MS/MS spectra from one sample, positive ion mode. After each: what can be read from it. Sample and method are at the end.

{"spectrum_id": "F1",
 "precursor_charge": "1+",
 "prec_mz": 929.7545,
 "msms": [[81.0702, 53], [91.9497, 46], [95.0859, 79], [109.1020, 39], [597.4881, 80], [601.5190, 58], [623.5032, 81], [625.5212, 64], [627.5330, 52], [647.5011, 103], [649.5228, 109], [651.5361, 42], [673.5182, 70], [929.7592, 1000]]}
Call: Tentative composition C59H102NaO6+. RT 1233 s. CE 27.5.
Fragment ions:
- m/z 81.0702 C6H9+
- m/z 95.0859 C7H11+
- m/z 109.1020 C8H13+
- m/z 647.5011 C41H68NaO4+
- m/z 673.5182 C43H70NaO4+
- m/z 929.7592 C59H102NaO6+ (precursor)

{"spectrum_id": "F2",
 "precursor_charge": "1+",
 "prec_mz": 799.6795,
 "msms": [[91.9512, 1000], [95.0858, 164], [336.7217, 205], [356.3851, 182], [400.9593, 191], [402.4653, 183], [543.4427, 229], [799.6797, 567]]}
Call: Tentative composition C49H92NaO6+. This ion alone may not settle the call. Some main peaks are unassigned, so the spectrum may be mixed. RT 1231 s. CE 27.5.

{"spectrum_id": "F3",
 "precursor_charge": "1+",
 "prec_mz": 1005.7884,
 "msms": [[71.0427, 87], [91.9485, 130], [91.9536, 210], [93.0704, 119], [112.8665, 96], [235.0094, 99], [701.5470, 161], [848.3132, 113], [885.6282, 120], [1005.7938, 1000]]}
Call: Tentative composition C65H106NaO6+. This ion alone may not settle the call. RT 1236 s. CE 27.5.

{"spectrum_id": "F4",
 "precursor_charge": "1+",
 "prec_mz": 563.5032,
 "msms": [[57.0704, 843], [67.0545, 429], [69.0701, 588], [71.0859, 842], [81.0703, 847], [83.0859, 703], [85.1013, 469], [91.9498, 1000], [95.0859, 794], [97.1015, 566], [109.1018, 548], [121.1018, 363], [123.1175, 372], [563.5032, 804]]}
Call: Tentative composition C36H67O4+. Estimated probability 0.61. RT 1236 s. CE 27.5.
Fragment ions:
- m/z 57.0704 C4H9+
- m/z 67.0545 C5H7+
- m/z 69.0701 C5H9+
- m/z 71.0859 C5H11+
- m/z 81.0703 C6H9+
- m/z 83.0859 C6H11+
- m/z 85.1013 C6H13+
- m/z 95.0859 C7H11+
- m/z 97.1015 C7H13+
- m/z 109.1018 C8H13+
- m/z 121.1018 C9H13+
- m/z 123.1175 C9H15+
- m/z 563.5032 C36H67O4+ (precursor)

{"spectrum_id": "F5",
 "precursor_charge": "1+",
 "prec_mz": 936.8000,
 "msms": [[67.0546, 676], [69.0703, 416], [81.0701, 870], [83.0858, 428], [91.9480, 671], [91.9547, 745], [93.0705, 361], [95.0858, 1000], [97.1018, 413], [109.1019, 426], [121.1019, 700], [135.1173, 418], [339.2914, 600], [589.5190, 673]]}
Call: Tentative composition C60H106NO6+. RT 1234 s. CE 27.5.
Fragment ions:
- m/z 67.0546 C5H7+
- m/z 69.0703 C5H9+
- m/z 81.0701 C6H9+
- m/z 83.0858 C6H11+
- m/z 93.0705 C7H9+
- m/z 95.0858 C7H11+
- m/z 97.1018 C7H13+
- m/z 109.1019 C8H13+
- m/z 121.1019 C9H13+
- m/z 135.1173 C10H15+
- m/z 339.2914 C21H39O3+
- m/z 589.5190 C38H69O4+

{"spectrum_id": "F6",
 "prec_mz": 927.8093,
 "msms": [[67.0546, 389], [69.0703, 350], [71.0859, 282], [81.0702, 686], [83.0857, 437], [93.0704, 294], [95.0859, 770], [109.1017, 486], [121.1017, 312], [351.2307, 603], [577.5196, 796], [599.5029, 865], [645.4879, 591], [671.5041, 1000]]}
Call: Composition C58H107N2O6+; not identified further. This ion alone may not settle the call. Estimated probability 0.98. The spectrum may be mixed. RT 1234 s. CE 27.5.
Fragment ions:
- m/z 67.0546 C5H7+
- m/z 69.0703 C5H9+
- m/z 71.0859 C5H11+
- m/z 81.0702 C6H9+
- m/z 83.0857 C6H11+
- m/z 93.0704 C7H9+
- m/z 95.0859 C7H11+
- m/z 109.1017 C8H13+
- m/z 121.1017 C9H13+
- m/z 645.4879 C38H65N2O6+

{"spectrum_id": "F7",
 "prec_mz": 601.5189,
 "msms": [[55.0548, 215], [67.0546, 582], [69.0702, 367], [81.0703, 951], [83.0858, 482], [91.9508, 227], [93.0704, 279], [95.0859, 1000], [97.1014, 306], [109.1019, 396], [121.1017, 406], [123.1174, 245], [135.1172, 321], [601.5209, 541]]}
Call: C39H69O4+; most likely C39H70O5 as [M+H-H2O]+. No structure assigned. Class: Glycerolipids. Estimated probability 0.90. RT 1236 s. CE 27.5.
Fragment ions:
- m/z 55.0548 C4H7+
- m/z 67.0546 C5H7+
- m/z 69.0702 C5H9+
- m/z 81.0703 C6H9+
- m/z 83.0858 C6H11+
- m/z 93.0704 C7H9+
- m/z 95.0859 C7H11+
- m/z 97.1014 C7H13+
- m/z 109.1019 C8H13+
- m/z 121.1017 C9H13+
- m/z 123.1174 C9H15+
- m/z 135.1172 C10H15+
- m/z 601.5209 C39H69O4+ (precursor)

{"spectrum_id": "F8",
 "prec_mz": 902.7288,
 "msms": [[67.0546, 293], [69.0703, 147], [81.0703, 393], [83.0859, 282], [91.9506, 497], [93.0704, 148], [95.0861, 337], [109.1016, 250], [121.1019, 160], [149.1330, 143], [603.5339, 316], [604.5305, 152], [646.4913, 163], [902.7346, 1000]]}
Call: No annotation. The spectrum may be mixed. RT 1234 s. CE 27.5.

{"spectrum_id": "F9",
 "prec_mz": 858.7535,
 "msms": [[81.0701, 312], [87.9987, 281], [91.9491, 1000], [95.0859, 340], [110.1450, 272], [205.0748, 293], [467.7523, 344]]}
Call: Tentative composition C54H100NO6+. A better scan would help confirm this. Some main peaks are unassigned, so the spectrum may be mixed. RT 1231 s. CE 27.5.

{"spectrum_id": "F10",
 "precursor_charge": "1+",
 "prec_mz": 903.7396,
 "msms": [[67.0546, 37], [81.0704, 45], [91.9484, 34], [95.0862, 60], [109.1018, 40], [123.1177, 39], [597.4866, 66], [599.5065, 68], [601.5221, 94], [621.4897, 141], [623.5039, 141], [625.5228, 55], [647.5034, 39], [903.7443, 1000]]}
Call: Tentative composition C57H100NaO6+. RT 1233 s. CE 27.5.
Fragment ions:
- m/z 67.0546 C5H7+
- m/z 81.0704 C6H9+
- m/z 95.0862 C7H11+
- m/z 109.1018 C8H13+
- m/z 123.1177 C9H15+
- m/z 647.5034 C41H68NaO4+
- m/z 903.7443 C57H100NaO6+ (precursor)

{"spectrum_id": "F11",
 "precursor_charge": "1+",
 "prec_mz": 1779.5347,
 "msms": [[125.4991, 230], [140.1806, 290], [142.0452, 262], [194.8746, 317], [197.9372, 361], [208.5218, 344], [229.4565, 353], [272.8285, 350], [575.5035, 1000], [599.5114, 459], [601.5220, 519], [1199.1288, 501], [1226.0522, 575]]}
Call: Composition C114H204NO12+; not identified further. This ion alone may not settle the call. Some main peaks are unassigned, so the spectrum may be mixed. RT 1234 s. CE 27.5.

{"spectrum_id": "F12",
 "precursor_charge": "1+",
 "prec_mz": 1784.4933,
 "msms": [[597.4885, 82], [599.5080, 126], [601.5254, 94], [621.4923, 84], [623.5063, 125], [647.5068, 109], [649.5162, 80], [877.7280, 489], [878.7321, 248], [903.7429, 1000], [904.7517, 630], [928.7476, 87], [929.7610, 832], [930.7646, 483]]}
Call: Composition C114H200NaO12+; not identified further. This ion alone may not settle the call. Some main peaks are unassigned, so the spectrum may be mixed. RT 1233 s. CE 27.5.

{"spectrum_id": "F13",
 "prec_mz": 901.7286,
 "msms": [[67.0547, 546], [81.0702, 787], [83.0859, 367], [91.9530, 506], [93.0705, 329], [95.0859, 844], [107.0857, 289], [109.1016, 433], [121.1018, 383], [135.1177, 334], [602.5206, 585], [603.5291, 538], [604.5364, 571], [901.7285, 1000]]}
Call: Tentative composition C57H98NaO6+. The spectrum may be mixed. RT 1234 s. CE 27.5.
Fragment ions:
- m/z 67.0547 C5H7+
- m/z 81.0702 C6H9+
- m/z 83.0859 C6H11+
- m/z 93.0705 C7H9+
- m/z 95.0859 C7H11+
- m/z 107.0857 C8H11+
- m/z 109.1016 C8H13+
- m/z 121.1018 C9H13+
- m/z 135.1177 C10H15+
- m/z 901.7285 C57H98NaO6+ (precursor)

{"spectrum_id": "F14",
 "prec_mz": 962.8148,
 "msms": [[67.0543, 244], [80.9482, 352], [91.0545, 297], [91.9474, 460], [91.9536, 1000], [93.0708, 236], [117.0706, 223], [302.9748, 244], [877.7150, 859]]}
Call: Not annotated. The spectrum may be mixed. RT 1231 s. CE 27.5.

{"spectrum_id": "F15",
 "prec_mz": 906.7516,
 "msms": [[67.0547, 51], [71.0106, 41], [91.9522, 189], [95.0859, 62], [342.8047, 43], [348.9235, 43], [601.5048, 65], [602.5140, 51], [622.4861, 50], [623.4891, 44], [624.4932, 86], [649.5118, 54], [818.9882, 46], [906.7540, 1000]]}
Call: Tentative composition C58H100NO6+. A better scan would help confirm this. RT 1236 s. CE 27.5.

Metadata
Mass spectrometer: Thermo Q Exactive Orbitrap
This injection: run type: pooled QC; chromatography: Reversed phase; Thermo Acclaim C30 (150 x 2.1mm,3um); material: Blood (plasma)
Project: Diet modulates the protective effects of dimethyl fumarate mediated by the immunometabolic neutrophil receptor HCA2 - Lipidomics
